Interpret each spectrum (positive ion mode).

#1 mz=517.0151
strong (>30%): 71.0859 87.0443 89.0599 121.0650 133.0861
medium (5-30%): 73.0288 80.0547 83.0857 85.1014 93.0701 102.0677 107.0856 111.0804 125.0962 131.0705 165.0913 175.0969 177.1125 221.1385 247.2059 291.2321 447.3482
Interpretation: Fragments with one fitting formula: 133.0861 C6H13O3+, 131.0705 C6H11O3+, 125.0962 C8H13O+, 121.0650 C8H9O+, 111.0804 C7H11O+, 107.0856 C8H11+, 93.0701 C7H9+, 89.0599 C4H9O2+, 87.0443 C4H7O2+, 85.1014 C6H13+, 83.0857 C6H11+, 73.0288 C3H5O2+, 71.0859 C5H11+. Commonly read as 133.0861 (polyethylene glycol unit), 89.0599 (polyethylene glycol unit), though other structures fit. No formula scored well. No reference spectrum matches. Observed at 12.3 min.

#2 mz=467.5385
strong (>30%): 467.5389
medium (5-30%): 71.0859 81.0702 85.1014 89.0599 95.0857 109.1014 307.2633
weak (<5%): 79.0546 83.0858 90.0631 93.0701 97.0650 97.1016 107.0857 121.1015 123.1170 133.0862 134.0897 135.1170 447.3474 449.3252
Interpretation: Tentative composition C32H68N+. The selected precursor is its M+1 isotope peak. Observed at 13.5 min.

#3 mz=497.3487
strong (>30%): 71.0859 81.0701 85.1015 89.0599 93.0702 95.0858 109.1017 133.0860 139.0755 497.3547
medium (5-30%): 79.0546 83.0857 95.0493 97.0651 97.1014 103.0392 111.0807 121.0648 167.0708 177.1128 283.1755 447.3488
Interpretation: Ranked ion formulas (unconfirmed): C28H49O7+ (100% of fragment height). The first would be C28H48O7 as [M+H]+. Assuming C28H49O7+: main product ions: 283.1755 C12H27O7+, 167.0708 C9H11O3+, 139.0755 C8H11O2+, 121.0648 C8H9O+, 111.0807 C7H11O+, 109.1017 C8H13+, 103.0392 C4H7O3+, 97.1014 C7H13+, 97.0651 C6H9O+, 95.0858 C7H11+, 95.0493 C6H7O+, 93.0702 C7H9+, 85.1015 C6H13+, 83.0857 C6H11+, 81.0701 C6H9+, 79.0546 C6H7+, 71.0859 C5H11+. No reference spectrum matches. Observed at 14.2 min.

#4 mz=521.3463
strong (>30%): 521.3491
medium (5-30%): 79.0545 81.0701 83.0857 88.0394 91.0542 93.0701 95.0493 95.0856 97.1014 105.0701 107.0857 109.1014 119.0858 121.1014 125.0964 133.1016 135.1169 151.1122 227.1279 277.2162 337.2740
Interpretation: Fragments with one fitting formula: 151.1122 C10H15O+, 135.1169 C10H15+, 133.1016 C10H13+, 125.0964 C8H13O+, 121.1014 C9H13+, 119.0858 C9H11+, 109.1014 C8H13+, 107.0857 C8H11+, 105.0701 C8H9+, 97.1014 C7H13+, 95.0856 C7H11+, 95.0493 C6H7O+, 93.0701 C7H9+, 91.0542 C7H7+, 88.0394 C3H6NO2+, 83.0857 C6H11+, 81.0701 C6H9+, 79.0545 C6H7+. Commonly read as 91.0542 (benzyl or tropylium), though other structures fit. No formula scored well. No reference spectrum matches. Observed at 12.8 min.

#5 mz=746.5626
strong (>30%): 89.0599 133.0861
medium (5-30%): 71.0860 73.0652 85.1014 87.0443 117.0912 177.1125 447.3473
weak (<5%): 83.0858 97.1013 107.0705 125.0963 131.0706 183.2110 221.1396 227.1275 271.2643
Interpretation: [M+NH4]+ of C37H76O13; a weak lead is CCCCCCCCCCCCCOCCOCCOCCOCCOCCOCCOCCOCCOCCOCCOCCOCCO or something close to it. Observed at 13.6 min.
Peak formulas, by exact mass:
  71.0860 = C5H11+
  73.0652 = C4H9O+
  85.1014 = C6H13+
  87.0443 = C4H7O2+
  89.0599 = C4H9O2+
  97.1013 = C7H13+
  107.0705 = C4H11O3+
  117.0912 = C6H13O2+
  131.0706 = C6H11O3+
  133.0861 = C6H13O3+
  177.1125 = C8H17O4+
  183.2110 = C13H27+
Possible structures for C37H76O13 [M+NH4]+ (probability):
  CCCCCCCCCCCCCOCCOCCOCCOCCOCCOCCOCCOCCOCCOCCOCCOCCO: 37%
  CC(C)CCCCCCCCCCOCCOCCOCCOCCOCCOCCOCCOCCOCCOCCOCCOCCO: 4%
  not listed: 59%

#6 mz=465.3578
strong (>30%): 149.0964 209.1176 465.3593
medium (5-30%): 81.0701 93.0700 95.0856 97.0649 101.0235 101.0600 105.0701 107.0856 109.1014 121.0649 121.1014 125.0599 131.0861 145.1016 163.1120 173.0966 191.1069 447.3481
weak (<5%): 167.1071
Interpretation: Tentative composition C28H49O5+. The call may need more than this one scan. Observed at 14.7 min.
Peak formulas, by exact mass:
  81.0701 = C6H9+
  93.0700 = C7H9+
  95.0856 = C7H11+
  97.0649 = C6H9O+
  101.0235 = C4H5O3+
  101.0600 = C5H9O2+
  105.0701 = C8H9+
  107.0856 = C8H11+
  109.1014 = C8H13+
  121.0649 = C8H9O+
  121.1014 = C9H13+
  125.0599 = C7H9O2+
  131.0861 = C10H11+
  145.1016 = C11H13+
  149.0964 = C10H13O+
  163.1120 = C11H15O+
  167.1071 = C10H15O2+
  173.0966 = C12H13O+
  191.1069 = C12H15O2+
  209.1176 = C12H17O3+
  447.3481 = C28H47O4+
  465.3593 = precursor

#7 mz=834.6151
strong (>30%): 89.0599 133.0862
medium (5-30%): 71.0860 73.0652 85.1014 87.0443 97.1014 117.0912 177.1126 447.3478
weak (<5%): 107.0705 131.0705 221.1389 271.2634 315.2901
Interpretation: [M+NH4]+ of C41H84O15; a weak lead is CCCCCCCCCCCCCOCCOCCOCCOCCOCCOCCOCCOCCOCCOCCOCCOCCOCCOCCO or something close to it. Likely class: Organooxygen compounds. Observed at 13.6 min.
Peak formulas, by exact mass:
  71.0860 = C5H11+
  73.0652 = C4H9O+
  85.1014 = C6H13+
  87.0443 = C4H7O2+
  89.0599 = C4H9O2+
  97.1014 = C7H13+
  107.0705 = C4H11O3+
  117.0912 = C6H13O2+
  133.0862 = C6H13O3+
  177.1126 = C8H17O4+
  271.2634 = C17H35O2+
  315.2901 = C19H39O3+
  447.3478 = C28H47O4+
Possible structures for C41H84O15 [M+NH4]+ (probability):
  CCCCCCCCCCCCCOCCOCCOCCOCCOCCOCCOCCOCCOCCOCCOCCOCCOCCOCCO: 37%
  CC(C)CCCCCCCCCCOCCOCCOCCOCCOCCOCCOCCOCCOCCOCCOCCOCCOCCOCCO: 5%
  not listed: 58%

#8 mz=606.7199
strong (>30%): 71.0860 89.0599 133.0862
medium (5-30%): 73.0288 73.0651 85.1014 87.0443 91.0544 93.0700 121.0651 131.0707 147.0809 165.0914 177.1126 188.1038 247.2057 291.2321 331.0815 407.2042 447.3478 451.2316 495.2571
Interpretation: Fragments with one fitting formula: 133.0862 C6H13O3+, 131.0707 C6H11O3+, 121.0651 C8H9O+, 93.0700 C7H9+, 91.0544 C7H7+, 89.0599 C4H9O2+, 87.0443 C4H7O2+, 85.1014 C6H13+, 73.0651 C4H9O+, 73.0288 C3H5O2+, 71.0860 C5H11+. Commonly read as 133.0862 (polyethylene glycol unit), 89.0599 (polyethylene glycol unit), though other structures fit. No formula scored well. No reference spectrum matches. Observed at 12.2 min.

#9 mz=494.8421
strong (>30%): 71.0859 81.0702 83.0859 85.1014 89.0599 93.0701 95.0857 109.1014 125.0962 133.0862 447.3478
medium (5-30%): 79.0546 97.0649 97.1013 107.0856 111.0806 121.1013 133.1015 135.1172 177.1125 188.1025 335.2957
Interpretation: Fragments with one fitting formula: 135.1172 C10H15+, 133.1015 C10H13+, 133.0862 C6H13O3+, 125.0962 C8H13O+, 121.1013 C9H13+, 111.0806 C7H11O+, 109.1014 C8H13+, 107.0856 C8H11+, 97.1013 C7H13+, 97.0649 C6H9O+, 95.0857 C7H11+, 93.0701 C7H9+, 89.0599 C4H9O2+, 85.1014 C6H13+, 83.0859 C6H11+, 81.0702 C6H9+, 79.0546 C6H7+, 71.0859 C5H11+. Commonly read as 133.0862 (polyethylene glycol unit), 89.0599 (polyethylene glycol unit), though other structures fit. No formula scored well. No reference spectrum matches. Observed at 12.9 min.

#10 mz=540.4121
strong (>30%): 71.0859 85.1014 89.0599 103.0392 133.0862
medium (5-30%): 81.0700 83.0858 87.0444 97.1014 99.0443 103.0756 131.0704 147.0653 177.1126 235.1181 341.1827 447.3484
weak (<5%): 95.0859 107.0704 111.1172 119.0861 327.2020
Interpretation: [M+NH4]+ of C27H54O9; a weak lead is CCCCCCCCCCCCCOCCOCCOCCOCCOCCOCCOCC(=O)O or something close to it. Likely class: Carboxylic acids and derivatives. Observed at 14.2 min.
Peak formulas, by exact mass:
  71.0859 = C5H11+
  81.0700 = C6H9+
  83.0858 = C6H11+
  85.1014 = C6H13+
  87.0444 = C4H7O2+
  89.0599 = C4H9O2+
  95.0859 = C7H11+
  97.1014 = C7H13+
  99.0443 = C5H7O2+
  103.0392 = C4H7O3+
  103.0756 = C5H11O2+
  111.1172 = C8H15+
  119.0861 = C9H11+
  131.0704 = C6H11O3+
  133.0862 = C6H13O3+
  147.0653 = C6H11O4+
  177.1126 = C8H17O4+
  235.1181 = C10H19O6+
  327.2020 = C14H31O8+
Possible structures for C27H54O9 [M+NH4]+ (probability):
  CCCCCCCCCCCCCOCCOCCOCCOCCOCCOCCOCC(=O)O: 63%
  not listed: 37%

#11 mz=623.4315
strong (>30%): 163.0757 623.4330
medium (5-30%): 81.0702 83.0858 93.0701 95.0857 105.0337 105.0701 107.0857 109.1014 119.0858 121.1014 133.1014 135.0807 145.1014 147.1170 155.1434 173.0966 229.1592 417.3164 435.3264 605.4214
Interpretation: The ion is C39H59O6+. This scan alone may not settle the call. Observed at 13.2 min.
Peak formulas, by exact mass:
  81.0702 = C6H9+
  83.0858 = C6H11+
  93.0701 = C7H9+
  95.0857 = C7H11+
  105.0337 = C7H5O+
  105.0701 = C8H9+
  107.0857 = C8H11+
  109.1014 = C8H13+
  119.0858 = C9H11+
  121.1014 = C9H13+
  133.1014 = C10H13+
  135.0807 = C9H11O+
  145.1014 = C11H13+
  147.1170 = C11H15+
  155.1434 = C10H19O+
  163.0757 = C10H11O2+
  173.0966 = C12H13O+
  229.1592 = C16H21O+
  417.3164 = C30H41O+
  435.3264 = C30H43O2+
  605.4214 = C39H57O5+
  623.4330 = precursor

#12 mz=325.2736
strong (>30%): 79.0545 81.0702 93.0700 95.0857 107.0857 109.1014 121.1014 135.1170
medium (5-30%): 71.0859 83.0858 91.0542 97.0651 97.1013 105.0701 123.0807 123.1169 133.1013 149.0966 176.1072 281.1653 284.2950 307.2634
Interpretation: Likely formula C20H36O3 ([M+H]+, ion C20H37O3+). Likely class: Fatty Acyls. Observed at 12.7 min.
Peak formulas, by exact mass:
  71.0859 = C5H11+
  79.0545 = C6H7+
  81.0702 = C6H9+
  83.0858 = C6H11+
  91.0542 = C7H7+
  93.0700 = C7H9+
  95.0857 = C7H11+
  97.0651 = C6H9O+
  97.1013 = C7H13+
  105.0701 = C8H9+
  107.0857 = C8H11+
  109.1014 = C8H13+
  121.1014 = C9H13+
  123.0807 = C8H11O+
  123.1169 = C9H15+
  133.1013 = C10H13+
  135.1170 = C10H15+
  149.0966 = C10H13O+
  307.2634 = C20H35O2+

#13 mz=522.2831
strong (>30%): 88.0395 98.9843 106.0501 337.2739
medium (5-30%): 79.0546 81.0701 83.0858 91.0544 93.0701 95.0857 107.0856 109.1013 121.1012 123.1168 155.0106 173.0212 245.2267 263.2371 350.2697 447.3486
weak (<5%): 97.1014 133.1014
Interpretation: A weak lead: LPS 18:2, C24H44NO9P, [M+H]+. Observed at 15.5 min.
Peak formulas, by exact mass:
  79.0546 = C6H7+
  81.0701 = C6H9+
  83.0858 = C6H11+
  88.0395 = C3H6NO2+
  91.0544 = C7H7+
  93.0701 = C7H9+
  95.0857 = C7H11+
  97.1014 = C7H13+
  98.9843 = H4O4P+
  106.0501 = C3H8NO3+
  107.0856 = C8H11+
  109.1013 = C8H13+
  121.1012 = C9H13+
  123.1168 = C9H15+
  133.1014 = C10H13+
  155.0106 = C3H8O5P+
  173.0212 = C3H10O6P+
  245.2267 = C18H29+
  263.2371 = C18H31O+
  337.2739 = C21H37O3+
  350.2697 = C21H36NO3+

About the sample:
Source: Solanum lycopersicum
Acquired on: Q Exactive
Preparation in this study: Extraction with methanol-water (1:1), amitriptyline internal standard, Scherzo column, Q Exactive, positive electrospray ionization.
Material: Locular Tissue
Method: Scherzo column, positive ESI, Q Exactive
Extract: methanol-water (1:1)
Dataset: Tomato Endophyte Positive Mode
Tags: Tomato, Endophyte
